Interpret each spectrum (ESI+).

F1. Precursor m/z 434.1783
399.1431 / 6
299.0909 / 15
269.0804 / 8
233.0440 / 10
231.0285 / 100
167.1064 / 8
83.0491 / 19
[M+NH4]+ of C22H24O8; best candidate, uncertain: CC=C(C)C(=O)OC(COc1c2occc2c(OC)c2ccc(=O)oc12)C(C)(C)O. Likely class: Coumarins and derivatives. Retention time: 395 s.
Candidates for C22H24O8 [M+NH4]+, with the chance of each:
- CC=C(C)C(=O)OC(COc1c2occc2c(OC)c2ccc(=O)oc12)C(C)(C)O: 0.55
- 7H-Furo[3,2-g][1]benzopyran, 2-butenoic acid deriv., CC=C(C)C(=O)OC(COc1c2ccoc2c(OC)c2oc(=O)ccc12)C(C)(C)O: 0.11
- not listed: 0.34
Peak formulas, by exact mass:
- 399.1431 C22H23O7+ (H2O + NH3 lost)
- 299.0909 C17H15O5+
- 269.0804 C16H13O4+
- 233.0440 C12H9O5+
- 231.0285 C12H7O5+
- 167.1064 C10H15O2+
- 83.0491 C5H7O+

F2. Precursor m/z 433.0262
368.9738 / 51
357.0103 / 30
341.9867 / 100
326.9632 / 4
Reads as inorganic or metal-containing ion. Retention time: 389 s.

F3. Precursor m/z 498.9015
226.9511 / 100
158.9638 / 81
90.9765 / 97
Reads as salt cluster ion (C7H3O10F6Na6+). Retention time: 399 s.

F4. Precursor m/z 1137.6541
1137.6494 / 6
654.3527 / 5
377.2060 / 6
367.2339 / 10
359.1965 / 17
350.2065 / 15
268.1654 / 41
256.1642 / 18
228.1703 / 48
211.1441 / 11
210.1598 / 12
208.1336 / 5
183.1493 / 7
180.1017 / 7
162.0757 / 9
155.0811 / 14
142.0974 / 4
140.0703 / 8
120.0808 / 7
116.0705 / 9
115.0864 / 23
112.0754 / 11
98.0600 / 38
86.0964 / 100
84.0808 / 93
Tentatively CCC(C)C1NC(=O)C(CCC(N)=O)N(C)C(=O)C(C(C)C)N(C)C(=O)CNC(=O)C2CCCN2C(=O)C(Cc2ccccc2)NC(=O)C(C(C)CC)OC(=O)C(CCC(=O)O)N(C)C(=O)C(C(C)C)NC(=O)C2CCCCN2C1=O or a related isomer (C57H88N10O14, [M+H]+). Retention time: 418 s.
Candidates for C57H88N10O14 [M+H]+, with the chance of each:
- CCC(C)C1NC(=O)C(CCC(N)=O)N(C)C(=O)C(C(C)C)N(C)C(=O)CNC(=O)C2CCCN2C(=O)C(Cc2ccccc2)NC(=O)C(C(C)CC)OC(=O)C(CCC(=O)O)N(C)C(=O)C(C(C)C)NC(=O)C2CCCCN2C1=O: 0.63
- not listed: 0.37
Peak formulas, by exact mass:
- 1137.6494 C57H89N10O14+ precursor
- 377.2060 C20H29N2O5+
- 350.2065 C18H28N3O4+
- 268.1654 C13H22N3O3+
- 228.1703 C11H22N3O2+
- 211.1441 C11H19N2O2+
- 210.1598 C11H20N3O+
- 208.1336 C12H18NO2+
- 183.1493 C10H19N2O+
- 180.1017 C10H14NO2+
- 162.0757 C6H12NO4+
- 155.0811 C7H11N2O2+
- 142.0974 C6H12N3O+
- 140.0703 C7H10NO2+
- 120.0808 C8H10N+
- 116.0705 C5H10NO2+
- 115.0864 C5H11N2O+
- 112.0754 C6H10NO+
- 98.0600 C5H8NO+
- 86.0964 C5H12N+
- 84.0808 C5H10N+

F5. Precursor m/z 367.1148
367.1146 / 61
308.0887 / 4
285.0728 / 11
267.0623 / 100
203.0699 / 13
Likely formula C19H20O6 ([M+Na]+, ion C19H20NaO6+). Likely class: Coumarins and derivatives. Retention time: 382 s.
Candidates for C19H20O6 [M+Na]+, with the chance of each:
- Lasepitin, CC=C(C)C(=O)OC1c2c(ccc3ccc(=O)oc23)OC(C)(C)C1O: 0.23
- Isolaserpitin, CC=C(C)C(=O)OC1C(O)c2c(ccc3ccc(=O)oc23)OC1(C)C: 0.05
- not listed: 0.72
Peak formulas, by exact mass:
- 367.1146 C19H20NaO6+ precursor
- 285.0728 C14H14NaO5+ (C5H6O lost)
- 267.0623 C14H12NaO4+
- 203.0699 C12H11O3+

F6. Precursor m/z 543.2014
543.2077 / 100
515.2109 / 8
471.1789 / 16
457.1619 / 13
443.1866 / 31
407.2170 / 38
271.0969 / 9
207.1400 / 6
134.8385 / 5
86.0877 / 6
Unassigned. Retention time: 391 s.

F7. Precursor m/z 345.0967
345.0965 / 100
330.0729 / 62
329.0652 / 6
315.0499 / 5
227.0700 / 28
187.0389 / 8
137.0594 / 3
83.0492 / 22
Tentatively Pachypodol, COc1cc(O)c2c(=O)c(OC)c(-c3ccc(O)c(OC)c3)oc2c1 or a related isomer (C18H16O7, [M+H]+). Likely class: Flavonoids. Retention time: 403 s.
Candidates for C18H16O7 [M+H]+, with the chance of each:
- Pachypodol, COc1cc(O)c2c(=O)c(OC)c(-c3ccc(O)c(OC)c3)oc2c1: 0.40
- Ayanin, COc1cc(O)c2c(=O)c(OC)c(-c3ccc(OC)c(O)c3)oc2c1: 0.03
- not listed: 0.57
Peak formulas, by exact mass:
- 345.0965 C18H17O7+ precursor
- 330.0729 C17H14O7+•
- 329.0652 C17H13O7+ (CH4 lost)
- 315.0499 C16H11O7+ (C2H6 lost)
- 227.0700 C14H11O3+
- 187.0389 C11H7O3+
- 137.0594 C8H9O2+
- 83.0492 C5H7O+

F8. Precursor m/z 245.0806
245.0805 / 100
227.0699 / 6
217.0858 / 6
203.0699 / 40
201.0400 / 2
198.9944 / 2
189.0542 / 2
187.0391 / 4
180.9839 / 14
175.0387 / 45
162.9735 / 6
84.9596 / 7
Likely Khellactone, CC1(C)Oc2ccc3ccc(=O)oc3c2C(O)C1O (C14H14O5, [M+H-H2O]+). Likely class: Coumarins and derivatives. Retention time: 381 s.
Candidates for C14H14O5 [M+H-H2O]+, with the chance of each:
- Khellactone, CC1(C)Oc2ccc3ccc(=O)oc3c2C(O)C1O: 0.85
- CC1(C)Oc2c(ccc3ccc(=O)oc23)C(O)C1O: 0.05
- CC1(C)Oc2ccc3c(=O)ccoc3c2C(O)C1O: 0.04
- not listed: 0.06
Peak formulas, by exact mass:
- 245.0805 C14H13O4+ precursor
- 227.0699 C14H11O3+ (H2O lost)
- 217.0858 C13H13O3+ (CO lost)
- 203.0699 C12H11O3+ (C2H2O lost)
- 189.0542 C11H9O3+ (C3H4O lost)
- 187.0391 C11H7O3+ (C3H6O lost)
- 175.0387 C10H7O3+ (C4H6O lost)

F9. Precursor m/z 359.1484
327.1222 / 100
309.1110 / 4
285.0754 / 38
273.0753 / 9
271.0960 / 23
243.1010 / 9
[M+H]+ of C20H22O6; best candidate, uncertain: Aspergillusether B, CC=C(C)c1cc(O)c(C)c(O)c1Oc1cc(O)cc(C)c1C(=O)OC. Likely class: Benzene and substituted derivatives. Retention time: 385 s.
Candidates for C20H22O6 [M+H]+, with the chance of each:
- Aspergillusether B, CC=C(C)c1cc(O)c(C)c(O)c1Oc1cc(O)cc(C)c1C(=O)OC: 0.62
- not listed: 0.38
Peak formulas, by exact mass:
- 327.1222 C19H19O5+ (CH4O lost)
- 309.1110 C19H17O4+ (CH6O2 lost)
- 285.0754 C16H13O5+ (C4H10O lost)
- 273.0753 C15H13O5+ (C5H10O lost)
- 271.0960 C16H15O4+ (C4H8O2 lost)
- 243.1010 C15H15O3+

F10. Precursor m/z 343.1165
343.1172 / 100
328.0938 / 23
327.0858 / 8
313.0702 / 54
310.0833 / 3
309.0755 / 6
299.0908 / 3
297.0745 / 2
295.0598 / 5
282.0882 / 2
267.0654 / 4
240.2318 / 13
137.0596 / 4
Likely formula C19H18O6 ([M+H]+, ion C19H19O6+). Likely class: Flavonoids. Retention time: 388 s.
Candidates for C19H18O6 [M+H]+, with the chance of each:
- zapotin, COc1cccc(OC)c1-c1cc(=O)c2c(OC)c(OC)ccc2o1: 0.11
- not listed: 0.89
Peak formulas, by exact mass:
- 343.1172 C19H19O6+ precursor
- 328.0938 C18H16O6+•
- 327.0858 C18H15O6+ (CH4 lost)
- 313.0702 C17H13O6+ (C2H6 lost)
- 309.0755 C18H13O5+ (CH6O lost)
- 299.0908 C17H15O5+ (C2H4O lost)
- 297.0745 C17H13O5+ (C2H6O lost)
- 295.0598 C17H11O5+ (C2H8O lost)
- 267.0654 C16H11O4+ (C3H8O2 lost)
- 137.0596 C8H9O2+

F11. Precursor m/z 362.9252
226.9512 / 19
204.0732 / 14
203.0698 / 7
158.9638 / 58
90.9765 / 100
Reads as salt cluster ion (C5H5O10Na6+). Retention time: 380 s.

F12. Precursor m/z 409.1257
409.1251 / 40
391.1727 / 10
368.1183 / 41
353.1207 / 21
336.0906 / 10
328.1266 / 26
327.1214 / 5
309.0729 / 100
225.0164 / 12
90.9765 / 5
Ion formula probably C21H22NaO7+. Retention time: 415 s.
Candidates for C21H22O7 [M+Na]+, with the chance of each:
- CC=C(C)C(=O)OC(COc1c2ccoc2cc2oc(=O)ccc12)C(C)(C)O: 0.06
- CC=C(C)C(=O)OC(C)(C)C(O)COc1c2occc2cc2ccc(=O)oc12: 0.06
- CC=C(C)C(=O)OC(C)(C)C(O)COc1c2ccoc2cc2oc(=O)ccc12 (in silico): 0.05
- CC=C(C)C(=O)OC(COc1c2occc2cc2ccc(=O)oc12)C(C)(C)O: 0.04
- not listed: 0.79
Peak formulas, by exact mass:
- 409.1251 C21H22NaO7+ precursor
- 327.1214 C19H19O5+ (C2H3NaO2 lost)
- 309.0729 C16H14NaO5+
- 225.0164 C11H6NaO4+

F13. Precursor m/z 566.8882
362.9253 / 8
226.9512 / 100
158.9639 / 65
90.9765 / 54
Reads as inorganic or metal-containing ion. Retention time: 401 s.

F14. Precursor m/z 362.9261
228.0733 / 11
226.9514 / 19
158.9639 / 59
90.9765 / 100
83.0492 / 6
Reads as inorganic or metal-containing ion. Retention time: 405 s.

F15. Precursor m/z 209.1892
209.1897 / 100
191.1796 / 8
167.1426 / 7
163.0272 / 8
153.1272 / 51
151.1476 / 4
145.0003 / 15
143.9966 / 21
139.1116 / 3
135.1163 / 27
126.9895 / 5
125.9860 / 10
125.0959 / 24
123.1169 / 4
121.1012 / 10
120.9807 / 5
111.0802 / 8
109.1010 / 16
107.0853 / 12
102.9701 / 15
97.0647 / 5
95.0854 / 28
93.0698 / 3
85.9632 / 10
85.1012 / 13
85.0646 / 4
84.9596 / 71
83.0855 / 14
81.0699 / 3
Ion formula C14H25O+; adduct and structure open. Retention time: 387 s.
Candidates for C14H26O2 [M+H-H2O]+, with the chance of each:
- 2,4,7,9-Tetramethyl-5-decyne-4,7-diol, CC(C)CC(C)(O)C#CC(C)(O)CC(C)C: 0.30
- not listed: 0.70
Peak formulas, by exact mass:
- 209.1897 C14H25O+ precursor
- 191.1796 C14H23+ (H2O lost)
- 167.1426 C11H19O+ (C3H6 lost)
- 153.1272 C10H17O+ (C4H8 lost)
- 151.1476 C11H19+ (C3H6O lost)
- 139.1116 C9H15O+ (C5H10 lost)
- 135.1163 C10H15+ (C4H10O lost)
- 125.0959 C8H13O+ (C6H12 lost)
- 123.1169 C9H15+ (C5H10O lost)
- 121.1012 C9H13+ (C5H12O lost)
- 111.0802 C7H11O+ (C7H14 lost)
- 109.1010 C8H13+
- 107.0853 C8H11+
- 97.0647 C6H9O+
- 95.0854 C7H11+
- 93.0698 C7H9+
- 85.1012 C6H13+
- 85.0646 C5H9O+
- 83.0855 C6H11+
- 81.0699 C6H9+

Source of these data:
Acquired on: Q Exactive
Study design: A natural product standard mixture of about 300 compounds was analysed by LC-MS/MS with post-column infusion of sodium acetate, ammonium acetate or water as control. The design tests whether adduct ion abundances respond to the infused salt, validating ion identity molecular networking.
Material: NIH natural product standard mixture
Treatment: post-column sodium acetate
Dataset: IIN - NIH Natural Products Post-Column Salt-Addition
